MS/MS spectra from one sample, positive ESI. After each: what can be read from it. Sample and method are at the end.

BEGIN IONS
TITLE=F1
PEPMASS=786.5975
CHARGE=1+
57.071 35
59.061 393
73.029 42 C3H5O2+
81.071 46 C6H9+
86.097 136 C5H12N+
87.045 146 C4H7O2+
88.113 72 C5H14N+
89.060 403
91.931 182
116.144 74 C7H18N+
118.123 133 C6H16NO+
121.880 36
133.086 228
154.147 31
177.112 67
178.898 40
184.074 341 C5H15NO4P+
199.170 78 C12H23O2+
227.201 999 C14H27O2+
228.204 71
293.126 38
536.348 37
END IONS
Best ion formula, uncertain: C44H85NO8P+. Likely class: Glycerophospholipids. A better scan would help confirm this. Estimated probability 0.85. Retention 273 s.

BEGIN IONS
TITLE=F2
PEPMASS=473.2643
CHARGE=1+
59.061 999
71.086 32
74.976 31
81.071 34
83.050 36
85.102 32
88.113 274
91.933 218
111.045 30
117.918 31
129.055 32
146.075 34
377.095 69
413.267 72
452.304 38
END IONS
Low-mass fragments fit 88.113 C5H14N+, 59.061 C2H7N2+. Candidate ion formulas, none certain: C26H37N2O6+ (score 0.18, explains 64%). Retention 273 s.

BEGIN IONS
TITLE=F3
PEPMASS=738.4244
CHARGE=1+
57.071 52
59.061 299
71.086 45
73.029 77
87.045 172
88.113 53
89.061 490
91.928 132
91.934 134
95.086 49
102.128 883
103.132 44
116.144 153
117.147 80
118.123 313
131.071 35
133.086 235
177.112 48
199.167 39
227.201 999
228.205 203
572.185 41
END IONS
Low-mass fragments fit 118.123 C6H16NO+, 116.144 C7H18N+, 102.128 C6H16N+, 89.061 C4H9O2+, 88.113 C5H14N+, 87.045 C4H7O2+, 73.029 C3H5O2+, 59.061 C2H7N2+, 57.071 C4H9+. Retention 274 s.

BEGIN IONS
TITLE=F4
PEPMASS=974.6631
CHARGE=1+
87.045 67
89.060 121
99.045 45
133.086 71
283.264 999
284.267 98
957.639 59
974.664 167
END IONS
Low-mass fragments fit 89.060 C4H9O2+, 87.045 C4H7O2+. Retention 274 s.

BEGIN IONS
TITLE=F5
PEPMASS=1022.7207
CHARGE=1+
87.045 49 C4H7O2+
89.060 203 C4H9O2+
133.086 107 C6H13O3+
177.113 38
283.264 999 C18H35O2+
284.267 122
1005.697 54 C50H101O19+
1022.722 269 C50H104NO19+ (precursor)
END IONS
Ion C50H104NO19+, likely [M+NH4]+ of C50H100O19; structure open. Estimated probability 0.90. Retention 275 s.
Ranked candidates for C50H100O19 [M+NH4]+: CCCCCCCCCCCCCCCC(=O)OCCOCCOCCOCCOCCOCCOCCOCCOCCOCCOCCOCCOCCOCCOCCOCCOCCO (in silico), p=0.18; other, p=0.82

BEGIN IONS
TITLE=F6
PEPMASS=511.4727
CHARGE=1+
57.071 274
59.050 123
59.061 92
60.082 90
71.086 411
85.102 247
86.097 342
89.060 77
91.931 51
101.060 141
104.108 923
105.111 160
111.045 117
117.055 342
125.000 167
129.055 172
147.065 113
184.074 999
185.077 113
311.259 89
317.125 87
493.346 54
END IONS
Low-mass fragments fit 117.055 C5H9O3+, 104.108 C5H14NO+, 89.060 C4H9O2+, 86.097 C5H12N+, 85.102 C6H13+, 71.086 C5H11+, 60.082 C3H10N+, 59.061 C2H7N2+, 59.050 C3H7O+, 57.071 C4H9+. Retention 275 s.

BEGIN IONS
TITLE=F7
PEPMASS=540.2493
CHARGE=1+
59.061 66
71.086 32
73.029 35
89.060 70
103.040 999 C4H7O3+
133.086 31
283.264 122 C18H35O2+
315.128 361 C17H25Cl2O+
316.132 44
359.154 61 C19H29Cl2O2+
403.180 33
540.248 109 C25H44Cl2NO7+ (precursor)
END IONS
Best ion formula, uncertain: C25H44Cl2NO7+. Estimated probability 0.64. Retention 276 s.

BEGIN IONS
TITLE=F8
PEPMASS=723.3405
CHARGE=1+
57.071 30 C4H9+
59.061 43
60.082 18
71.050 22 C4H7O+
83.050 45 C5H7O+
87.045 20 C4H7O2+
88.113 73
89.060 78
102.128 345
103.132 29
133.086 38
189.031 238
227.201 195 C14H27O2+
228.204 34
241.063 35
245.093 51
323.139 51
393.180 24
401.209 32
423.192 59
517.176 23
723.341 999 C35H58NaO10P2+ (precursor)
END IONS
Ion C35H58NaO10P2+, likely [M+Na]+ of C35H58O10P2; structure open. Another ion of the same compound would help confirm this. Estimated probability 0.70. Retention 276 s.

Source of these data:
Source: Homo sapiens
Acquired on: Q-Exactive
Preparation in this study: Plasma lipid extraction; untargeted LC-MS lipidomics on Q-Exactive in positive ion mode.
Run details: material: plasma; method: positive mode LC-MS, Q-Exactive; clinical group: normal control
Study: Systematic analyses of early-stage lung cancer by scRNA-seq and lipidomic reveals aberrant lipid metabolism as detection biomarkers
